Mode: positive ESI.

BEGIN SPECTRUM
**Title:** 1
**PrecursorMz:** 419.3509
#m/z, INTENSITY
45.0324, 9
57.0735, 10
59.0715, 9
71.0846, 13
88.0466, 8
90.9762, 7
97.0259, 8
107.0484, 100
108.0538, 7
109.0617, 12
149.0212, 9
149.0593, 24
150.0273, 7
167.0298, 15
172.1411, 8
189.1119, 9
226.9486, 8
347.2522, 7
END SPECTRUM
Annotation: Likely formula C27H46O3 ([M+H]+, ion C27H47O3+). Estimated probability 0.71. Observed at 1561 s.
Structure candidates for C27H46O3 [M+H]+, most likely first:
21-(4-hydroxyphenyl)henicosanoic acid, O=C(O)CCCCCCCCCCCCCCCCCCCCc1ccc(O)cc1: 0.14
octadecyl 3-(4-hydroxyphenyl)propanoate, CCCCCCCCCCCCCCCCCCOC(=O)CCc1ccc(O)cc1: 0.07
3-(4-hydroxyphenyl)propyl octadecanoate, CCCCCCCCCCCCCCCCCC(=O)OCCCc1ccc(O)cc1: 0.03
not listed: 0.76
Fragment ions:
45.0324 C2H5O+
71.0846 C5H11+
107.0484 C7H7O+
149.0593 C9H9O2+

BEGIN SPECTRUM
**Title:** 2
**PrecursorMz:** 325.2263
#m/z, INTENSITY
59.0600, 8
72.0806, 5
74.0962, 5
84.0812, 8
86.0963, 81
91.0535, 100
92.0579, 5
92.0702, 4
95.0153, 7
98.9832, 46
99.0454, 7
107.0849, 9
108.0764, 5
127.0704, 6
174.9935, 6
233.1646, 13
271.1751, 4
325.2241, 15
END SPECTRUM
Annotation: Likely Denatonium, CC[N+](CC)(CC(=O)Nc1c(C)cccc1C)Cc1ccccc1 (C21H29N2O, [M]+). Likely class: Carboxylic acids and derivatives. Estimated probability 0.86. Observed at 1564 s.
Structure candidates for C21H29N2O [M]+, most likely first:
Denatonium, CC[N+](CC)(CC(=O)Nc1c(C)cccc1C)Cc1ccccc1: 0.86
not listed: 0.14
Fragment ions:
59.0600 C2H7N2+
72.0806 C4H10N+
74.0962 C4H12N+
84.0812 C5H10N+
86.0963 C5H12N+
91.0535 C7H7+ benzyl/tropylium
107.0849 C8H11+ (piece *c1c(C)cccc1C)
233.1646 C14H21N2O+ (C7H8 lost)
325.2241 C21H29N2O+ precursor

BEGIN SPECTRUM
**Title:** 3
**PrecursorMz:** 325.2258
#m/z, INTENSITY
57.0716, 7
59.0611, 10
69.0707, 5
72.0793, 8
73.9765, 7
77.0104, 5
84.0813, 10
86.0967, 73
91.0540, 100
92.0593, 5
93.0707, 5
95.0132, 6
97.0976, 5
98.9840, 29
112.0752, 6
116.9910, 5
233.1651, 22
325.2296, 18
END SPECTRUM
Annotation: Likely Denatonium, CC[N+](CC)(CC(=O)Nc1c(C)cccc1C)Cc1ccccc1 (C21H29N2O, [M]+). Likely class: Carboxylic acids and derivatives. Estimated probability 0.86. Observed at 1565 s.
Structure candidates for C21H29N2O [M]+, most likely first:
Denatonium, CC[N+](CC)(CC(=O)Nc1c(C)cccc1C)Cc1ccccc1: 0.86
not listed: 0.14
Fragment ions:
59.0611 C2H7N2+
69.0707 C5H9+
84.0813 C5H10N+
86.0967 C5H12N+
91.0540 C7H7+ benzyl/tropylium
112.0752 C6H10NO+
233.1651 C14H21N2O+ (C7H8 lost)
325.2296 C21H29N2O+ precursor

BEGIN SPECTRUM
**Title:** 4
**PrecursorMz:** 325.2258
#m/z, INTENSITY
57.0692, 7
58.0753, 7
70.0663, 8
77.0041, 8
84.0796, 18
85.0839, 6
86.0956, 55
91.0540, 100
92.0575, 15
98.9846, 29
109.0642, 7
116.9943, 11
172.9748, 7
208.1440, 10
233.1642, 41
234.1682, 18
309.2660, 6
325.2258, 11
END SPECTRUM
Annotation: Likely Denatonium, CC[N+](CC)(CC(=O)Nc1c(C)cccc1C)Cc1ccccc1 (C21H29N2O, [M]+). Likely class: Carboxylic acids and derivatives. Estimated probability 0.86. Observed at 1565 s.
Structure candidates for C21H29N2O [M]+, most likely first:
Denatonium, CC[N+](CC)(CC(=O)Nc1c(C)cccc1C)Cc1ccccc1: 0.86
not listed: 0.14
Fragment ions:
57.0692 C4H9+
86.0956 C5H12N+
91.0540 C7H7+ benzyl/tropylium
109.0642 C7H9O+
233.1642 C14H21N2O+ (C7H8 lost)
325.2258 C21H29N2O+ precursor

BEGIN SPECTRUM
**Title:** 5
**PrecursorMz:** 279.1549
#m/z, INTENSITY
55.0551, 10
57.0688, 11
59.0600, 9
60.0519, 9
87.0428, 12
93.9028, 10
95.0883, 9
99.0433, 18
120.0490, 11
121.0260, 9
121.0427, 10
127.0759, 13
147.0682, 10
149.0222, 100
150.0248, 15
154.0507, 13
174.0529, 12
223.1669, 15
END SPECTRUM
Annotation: Small ions: 127.0759 C7H11O2+, 59.0600 C2H7N2+. Ranked ion formulas (unconfirmed): C12H19N6O2+ (60% of fragment height). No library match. Observed at 1568 s.

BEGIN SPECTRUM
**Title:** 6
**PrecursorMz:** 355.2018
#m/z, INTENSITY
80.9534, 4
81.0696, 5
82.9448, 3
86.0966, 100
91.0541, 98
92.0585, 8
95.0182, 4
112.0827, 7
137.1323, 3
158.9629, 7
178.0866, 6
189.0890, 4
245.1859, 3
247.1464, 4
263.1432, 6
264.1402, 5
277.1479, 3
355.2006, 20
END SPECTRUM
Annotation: Small ions: 91.0541 C7H7+, 86.0966 C5H12N+. Possible markers: 91.0541 (benzyl or tropylium), 86.0966 (leucine or isoleucine immonium). Ranked ion formulas (unconfirmed): C21H27N2O3+ (65% of fragment height). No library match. Observed at 1570 s.

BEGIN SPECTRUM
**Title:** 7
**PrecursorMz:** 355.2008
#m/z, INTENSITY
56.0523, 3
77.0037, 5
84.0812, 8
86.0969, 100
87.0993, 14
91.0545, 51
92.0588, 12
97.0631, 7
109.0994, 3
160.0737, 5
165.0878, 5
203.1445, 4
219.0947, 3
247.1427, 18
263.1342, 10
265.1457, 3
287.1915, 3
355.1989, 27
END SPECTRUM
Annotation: Small ions: 91.0545 C7H7+, 86.0969 C5H12N+, 84.0812 C5H10N+. Possible markers: 91.0545 (benzyl or tropylium), 86.0969 (leucine or isoleucine immonium). No formula scored well. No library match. Observed at 1571 s.

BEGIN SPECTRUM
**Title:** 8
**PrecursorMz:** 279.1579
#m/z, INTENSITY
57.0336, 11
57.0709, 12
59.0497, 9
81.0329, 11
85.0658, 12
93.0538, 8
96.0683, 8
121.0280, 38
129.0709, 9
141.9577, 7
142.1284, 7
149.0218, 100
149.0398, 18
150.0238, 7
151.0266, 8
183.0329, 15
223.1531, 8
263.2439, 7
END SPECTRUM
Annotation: The ion is C16H23O4+. Observed at 1572 s.

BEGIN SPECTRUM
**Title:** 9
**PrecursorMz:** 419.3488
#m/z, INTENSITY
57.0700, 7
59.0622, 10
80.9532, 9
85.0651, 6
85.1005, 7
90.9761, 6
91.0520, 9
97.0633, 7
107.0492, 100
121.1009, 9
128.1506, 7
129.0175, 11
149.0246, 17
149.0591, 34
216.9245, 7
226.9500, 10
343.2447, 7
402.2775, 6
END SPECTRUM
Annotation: Likely formula C27H46O3 ([M+H]+, ion C27H47O3+). A better scan would help confirm this. Estimated probability 0.74. Observed at 1572 s.
Structure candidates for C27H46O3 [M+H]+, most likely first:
21-(4-hydroxyphenyl)henicosanoic acid, O=C(O)CCCCCCCCCCCCCCCCCCCCc1ccc(O)cc1: 0.17
octadecyl 3-(4-hydroxyphenyl)propanoate, CCCCCCCCCCCCCCCCCCOC(=O)CCc1ccc(O)cc1: 0.03
not listed: 0.80
Fragment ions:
57.0700 C4H9+
85.0651 C5H9O+
85.1005 C6H13+
107.0492 C7H7O+
121.1009 C9H13+
149.0591 C9H9O2+

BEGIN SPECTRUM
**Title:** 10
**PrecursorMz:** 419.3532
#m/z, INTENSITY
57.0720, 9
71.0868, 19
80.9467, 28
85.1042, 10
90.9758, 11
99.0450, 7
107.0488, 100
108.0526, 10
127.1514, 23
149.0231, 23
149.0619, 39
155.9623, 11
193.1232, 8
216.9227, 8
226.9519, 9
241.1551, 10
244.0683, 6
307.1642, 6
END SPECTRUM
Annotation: The ion is C27H47O3+. A better scan would help confirm this. Observed at 1574 s.

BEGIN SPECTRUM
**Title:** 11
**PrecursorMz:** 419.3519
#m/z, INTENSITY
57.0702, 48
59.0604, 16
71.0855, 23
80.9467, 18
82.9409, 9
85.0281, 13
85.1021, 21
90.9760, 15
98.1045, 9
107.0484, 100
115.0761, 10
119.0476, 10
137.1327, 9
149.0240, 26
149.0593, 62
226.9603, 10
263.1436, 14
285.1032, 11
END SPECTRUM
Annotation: Likely formula C27H46O3 ([M+H]+, ion C27H47O3+). A better scan would help confirm this. Estimated probability 0.75. Observed at 1575 s.
Structure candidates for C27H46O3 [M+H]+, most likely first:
21-(4-hydroxyphenyl)henicosanoic acid, O=C(O)CCCCCCCCCCCCCCCCCCCCc1ccc(O)cc1: 0.19
octadecyl 3-(4-hydroxyphenyl)propanoate, CCCCCCCCCCCCCCCCCCOC(=O)CCc1ccc(O)cc1: 0.04
not listed: 0.77
Fragment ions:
57.0702 C4H9+
71.0855 C5H11+
85.0281 C4H5O2+
107.0484 C7H7O+
115.0761 C6H11O2+
137.1327 C10H17+
149.0593 C9H9O2+

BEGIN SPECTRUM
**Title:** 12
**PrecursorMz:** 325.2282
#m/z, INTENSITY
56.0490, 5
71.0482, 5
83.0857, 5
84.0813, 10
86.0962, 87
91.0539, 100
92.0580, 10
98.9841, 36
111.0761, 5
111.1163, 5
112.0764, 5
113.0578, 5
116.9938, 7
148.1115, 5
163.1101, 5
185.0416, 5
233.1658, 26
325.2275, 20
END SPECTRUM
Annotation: Likely Denatonium, CC[N+](CC)(CC(=O)Nc1c(C)cccc1C)Cc1ccccc1 (C21H29N2O, [M]+). Likely class: Carboxylic acids and derivatives. Estimated probability 0.86. Observed at 1577 s.
Structure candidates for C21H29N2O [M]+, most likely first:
Denatonium, CC[N+](CC)(CC(=O)Nc1c(C)cccc1C)Cc1ccccc1: 0.86
not listed: 0.14
Fragment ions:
56.0490 C3H6N+
71.0482 C4H7O+
83.0857 C6H11+
84.0813 C5H10N+
86.0962 C5H12N+
91.0539 C7H7+ benzyl/tropylium
111.1163 C8H15+
112.0764 C6H10NO+
148.1115 C10H14N+
325.2275 C21H29N2O+ precursor

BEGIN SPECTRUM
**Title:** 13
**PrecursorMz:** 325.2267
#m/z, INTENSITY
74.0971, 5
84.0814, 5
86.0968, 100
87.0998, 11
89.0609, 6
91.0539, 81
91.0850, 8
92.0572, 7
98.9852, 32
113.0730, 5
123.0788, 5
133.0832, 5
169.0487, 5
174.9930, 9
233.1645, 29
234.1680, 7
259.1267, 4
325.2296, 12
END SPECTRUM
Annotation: Likely Denatonium, CC[N+](CC)(CC(=O)Nc1c(C)cccc1C)Cc1ccccc1 (C21H29N2O, [M]+). Likely class: Carboxylic acids and derivatives. Estimated probability 0.88. Observed at 1578 s.
Structure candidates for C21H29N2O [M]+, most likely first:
Denatonium, CC[N+](CC)(CC(=O)Nc1c(C)cccc1C)Cc1ccccc1: 0.88
not listed: 0.12
Fragment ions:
74.0971 C4H12N+
84.0814 C5H10N+
86.0968 C5H12N+
91.0539 C7H7+ benzyl/tropylium
233.1645 C14H21N2O+ (C7H8 lost)
325.2296 C21H29N2O+ precursor

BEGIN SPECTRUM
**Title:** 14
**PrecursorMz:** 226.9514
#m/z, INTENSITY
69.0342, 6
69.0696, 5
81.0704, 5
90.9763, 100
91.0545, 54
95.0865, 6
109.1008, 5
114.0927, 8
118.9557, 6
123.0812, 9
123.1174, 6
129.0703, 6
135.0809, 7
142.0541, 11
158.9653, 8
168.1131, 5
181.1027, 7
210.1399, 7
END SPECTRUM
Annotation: No formula scored well. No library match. Observed at 1578 s.

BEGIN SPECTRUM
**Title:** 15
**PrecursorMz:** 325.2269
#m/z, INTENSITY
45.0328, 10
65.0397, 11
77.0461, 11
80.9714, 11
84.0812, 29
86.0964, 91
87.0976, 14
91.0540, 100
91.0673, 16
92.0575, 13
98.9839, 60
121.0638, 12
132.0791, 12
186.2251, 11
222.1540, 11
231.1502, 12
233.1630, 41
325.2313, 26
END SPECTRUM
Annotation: Likely Denatonium, CC[N+](CC)(CC(=O)Nc1c(C)cccc1C)Cc1ccccc1 (C21H29N2O, [M]+). Likely class: Carboxylic acids and derivatives. A better scan would help confirm this. Estimated probability 0.84. Observed at 1579 s.
Structure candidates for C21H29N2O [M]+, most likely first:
Denatonium, CC[N+](CC)(CC(=O)Nc1c(C)cccc1C)Cc1ccccc1: 0.84
not listed: 0.16
Fragment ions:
45.0328 C2H5O+
84.0812 C5H10N+
86.0964 C5H12N+
91.0540 C7H7+ benzyl/tropylium
121.0638 C8H9O+

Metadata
Species: Nepenthes x ventrata
MS platform: Bruker Daltonics maXis series
Sample metadata: method: diluted 1:10 injection, positive mode; treatment: untreated (no prey); extract: non-polar (MTBE); time: 0 h; material: pitcher tissue
Data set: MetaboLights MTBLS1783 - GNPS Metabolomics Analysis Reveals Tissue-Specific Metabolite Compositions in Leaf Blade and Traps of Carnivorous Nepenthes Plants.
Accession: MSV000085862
